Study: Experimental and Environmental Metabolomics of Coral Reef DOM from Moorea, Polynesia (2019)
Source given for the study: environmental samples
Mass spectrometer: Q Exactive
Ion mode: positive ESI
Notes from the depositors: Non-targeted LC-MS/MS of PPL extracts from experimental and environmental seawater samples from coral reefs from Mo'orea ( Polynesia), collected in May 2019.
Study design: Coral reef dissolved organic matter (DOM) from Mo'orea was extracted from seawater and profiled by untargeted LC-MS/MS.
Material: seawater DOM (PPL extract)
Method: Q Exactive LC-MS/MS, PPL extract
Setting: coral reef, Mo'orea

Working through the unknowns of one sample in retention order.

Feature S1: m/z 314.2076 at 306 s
strong (>30%): 114.0914 [C6H12NO+] 140.1071 [C8H14NO+] 158.1177 [C8H16NO2+] 201.1236 [C9H17N2O3+] 236.1647 [C14H22NO2+] 254.1752 [C14H24NO3+]
medium (5-30%): 95.0856 [C7H11+] 96.0808 [C6H10N+] 97.1012 [C7H13+] 99.0441 [C5H7O2+] 123.0805 [C8H11O+] 183.1134 [C9H15N2O2+] 219.1379 [C14H19O2+] 261.1487 279.1229 279.1591
weak (<5%): 109.0648 156.1748 [C10H22N+] 161.0959 165.0911 191.1064 203.1067 221.1170 233.1535 243.1380 251.1281 261.1128 297.1331
Assignment: Ion C15H28N3O4+, likely [M+H]+ of C15H27N3O4; structure open.

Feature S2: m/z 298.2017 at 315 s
strong (>30%): 85.0649 [C5H9O+] 95.0492 [C6H7O+] 99.0442 [C5H7O2+] 107.0857 [C8H11+] 109.0649 [C7H9O+] 114.0915 [C6H12NO+] 159.1167 [C12H15+] 165.0911 [C10H13O2+] 167.1069 [C10H15O2+] 175.1121 195.1018 [C11H15O3+] 203.1067 [C13H15O2+] 217.1228 [C14H17O2+] 221.1172 [C13H17O3+] 235.1332 [C14H19O3+] 245.1176 245.1539 [C16H21O2+] 263.1291 263.1652 [C16H23O3+] 281.1388
medium (5-30%): 119.0857 [C9H11+] 123.0805 [C8H11O+] 135.0807 [C9H11O+] 145.1014 [C11H13+] 149.0963 [C10H13O+] 153.0911 [C9H13O2+] 187.1119 [C13H15O+] 298.2033 [precursor]
Assignment: Tentative composition C16H28NO4+.

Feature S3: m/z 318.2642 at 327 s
strong (>30%): 113.0598 [C6H9O2+] 156.1749 [C10H22N+] 174.1854 [C10H24NO+]
medium (5-30%): 76.0396 [C2H6NO2+] 85.0650 [C5H9O+] 95.0492 [C6H7O+] 99.0441 [C5H7O2+] 127.0754 [C7H11O2+] 131.0704 [C6H11O3+] 145.0861 [C7H13O3+] 223.1333 265.1449 283.1554 286.2379 [C16H32NO3+] 318.2661 [precursor]
weak (<5%): 81.0701 95.0856 [C7H11+] 97.0649 100.1121 107.0856 109.0649 114.1277 [C7H16N+] 123.0805 125.0598 165.0914 [C10H13O2+] 183.1019 195.1381 205.1225
Assignment: Ion C17H36NO4+, likely [M+H]+ of C17H35NO4; structure open.
